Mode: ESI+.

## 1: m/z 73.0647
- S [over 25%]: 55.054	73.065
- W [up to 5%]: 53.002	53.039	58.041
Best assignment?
Likely formula C4H8O ([M+H]+, ion C4H9O+). Class: Organooxygen compounds. tR 546 s.
Assigned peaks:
73.065: C4H9O+ precursor
55.054: C4H7+
Possible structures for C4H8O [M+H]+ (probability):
47% Butanone, CCC(C)=O
11% 2-methylpropanal, CC(C)C=O
42% none of these

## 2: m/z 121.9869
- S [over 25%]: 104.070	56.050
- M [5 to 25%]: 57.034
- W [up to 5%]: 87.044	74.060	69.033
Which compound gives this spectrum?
No confident formula. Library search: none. tR 532 s.

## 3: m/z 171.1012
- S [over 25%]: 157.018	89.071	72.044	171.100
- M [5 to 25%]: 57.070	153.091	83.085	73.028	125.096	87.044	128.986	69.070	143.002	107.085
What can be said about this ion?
Ion formula probably C9H15O3+. Another ion of the same compound would help confirm this. tR 546 s.

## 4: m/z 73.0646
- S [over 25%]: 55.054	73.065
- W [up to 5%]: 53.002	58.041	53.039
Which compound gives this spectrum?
Likely formula C4H8O ([M+H]+, ion C4H9O+). Class: Organooxygen compounds. tR 535 s.
Assigned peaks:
73.065: C4H9O+ precursor
55.054: C4H7+
Possible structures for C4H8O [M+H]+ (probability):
29% Butanone, CCC(C)=O
11% 2-methylpropanal, CC(C)C=O
60% none of these

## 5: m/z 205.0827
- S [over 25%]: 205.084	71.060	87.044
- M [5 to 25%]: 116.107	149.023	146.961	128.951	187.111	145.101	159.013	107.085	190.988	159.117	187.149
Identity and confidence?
Ion formula probably C10H14NaO3+. Another ion of the same compound would help confirm this. tR 547 s.

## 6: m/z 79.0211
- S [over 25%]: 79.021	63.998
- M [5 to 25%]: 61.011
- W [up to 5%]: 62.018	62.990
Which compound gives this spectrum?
Dimethyl sulfoxide, C[S+](C)[O-]; C2H6OS, [M+H]+. No standard was run. tR 547 s.
Assigned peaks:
79.021: C2H7OS+ precursor
61.011: C2H5S+
Possible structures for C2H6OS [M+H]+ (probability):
90% Dimethyl sulfoxide, C[S+](C)[O-]
10% none of these

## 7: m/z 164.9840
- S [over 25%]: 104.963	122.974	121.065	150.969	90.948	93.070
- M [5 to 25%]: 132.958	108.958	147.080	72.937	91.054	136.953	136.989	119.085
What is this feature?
Reads as iron adduct ion (FeC3H9O4+). tR 540 s.

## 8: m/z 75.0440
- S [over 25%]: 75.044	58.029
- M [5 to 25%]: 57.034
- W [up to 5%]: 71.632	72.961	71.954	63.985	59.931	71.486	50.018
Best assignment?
Composition C3H7O2+; not identified further. tR 538 s.

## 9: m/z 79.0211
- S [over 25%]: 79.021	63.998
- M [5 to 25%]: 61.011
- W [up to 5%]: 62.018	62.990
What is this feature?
Dimethyl sulfoxide, C[S+](C)[O-]; C2H6OS, [M+H]+. No standard was run. tR 536 s.
Assigned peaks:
79.021: C2H7OS+ precursor
61.011: C2H5S+
Possible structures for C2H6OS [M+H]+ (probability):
90% Dimethyl sulfoxide, C[S+](C)[O-]
10% none of these

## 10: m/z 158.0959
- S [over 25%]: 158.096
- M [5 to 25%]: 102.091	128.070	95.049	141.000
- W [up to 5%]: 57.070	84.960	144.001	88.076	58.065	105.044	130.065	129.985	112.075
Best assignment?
Ion formula probably C11H12N+. The call may need more than this one scan. tR 534 s.

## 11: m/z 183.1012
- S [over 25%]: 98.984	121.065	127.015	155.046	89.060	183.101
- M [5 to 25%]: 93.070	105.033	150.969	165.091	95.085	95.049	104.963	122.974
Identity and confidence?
Likely formula C10H14O3 ([M+H]+, ion C10H15O3+). tR 540 s.

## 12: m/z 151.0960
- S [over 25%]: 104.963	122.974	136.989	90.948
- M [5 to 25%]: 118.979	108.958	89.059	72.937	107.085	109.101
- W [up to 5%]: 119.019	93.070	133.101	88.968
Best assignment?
Likely formula C6H14O4 ([M+H]+, ion C6H15O4+). Much of the strong signal is not assigned to this ion. tR 535 s.

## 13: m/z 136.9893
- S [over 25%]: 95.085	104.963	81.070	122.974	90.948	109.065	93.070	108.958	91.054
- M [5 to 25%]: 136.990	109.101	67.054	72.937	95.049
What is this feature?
Reads as iron adduct ion (FeC2H9O3+). tR 535 s.

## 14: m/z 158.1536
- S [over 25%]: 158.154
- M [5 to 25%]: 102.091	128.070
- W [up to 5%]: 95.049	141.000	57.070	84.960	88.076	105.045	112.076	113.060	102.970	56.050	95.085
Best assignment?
Likely formula C9H19NO ([M+H]+, ion C9H20NO+). tR 543 s.

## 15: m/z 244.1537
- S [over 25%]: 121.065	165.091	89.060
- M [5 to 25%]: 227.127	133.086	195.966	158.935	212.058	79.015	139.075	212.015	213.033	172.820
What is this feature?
[M+NH4]+ of C12H18O4; best candidate, uncertain: 2-[2-(2-phenoxyethoxy)ethoxy]ethanol, OCCOCCOCCOc1ccccc1. Class: Phenol ethers. tR 544 s.
Assigned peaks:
227.127: C12H19O4+
165.091: C10H13O2+
139.075: C8H11O2+
133.086: C6H13O3+
121.065: C8H9O+
89.060: C4H9O2+
Possible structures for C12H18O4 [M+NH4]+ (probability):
63% 2-[2-(2-phenoxyethoxy)ethoxy]ethanol, OCCOCCOCCOc1ccccc1
37% none of these

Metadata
MS platform: Q Exactive HF
Study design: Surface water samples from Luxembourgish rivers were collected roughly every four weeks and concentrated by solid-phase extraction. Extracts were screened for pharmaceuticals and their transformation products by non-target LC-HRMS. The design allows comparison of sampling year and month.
Material: river surface water
Method: LC-HRMS Q Exactive HF, positive mode
Extract: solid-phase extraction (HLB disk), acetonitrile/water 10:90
Setting: river, Luxembourg monitoring
Title: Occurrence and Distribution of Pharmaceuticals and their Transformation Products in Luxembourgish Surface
